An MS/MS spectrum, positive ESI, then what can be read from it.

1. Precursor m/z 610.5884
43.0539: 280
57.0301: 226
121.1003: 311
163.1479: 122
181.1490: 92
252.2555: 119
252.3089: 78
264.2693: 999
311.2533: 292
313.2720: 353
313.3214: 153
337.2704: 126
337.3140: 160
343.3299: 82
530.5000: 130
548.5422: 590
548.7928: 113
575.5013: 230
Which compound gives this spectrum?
Small ions: 163.1479 C12H19+, 121.1003 C9H13+, 43.0539 C3H7+. Observed at 6.4 min.

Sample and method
Species: Canis lupus familiaris
Material: colon contents (pooled)
Method: LC-QTOF CSH column, positive mode, MS/MS
Project: Metabolomics Workbench ST000328 - GNPS - Primary metabolites at different points along dog gastrointestinal tract (CSH chromatography)
Tags: Metabolomics Workbench, ST000328, Metabolomics
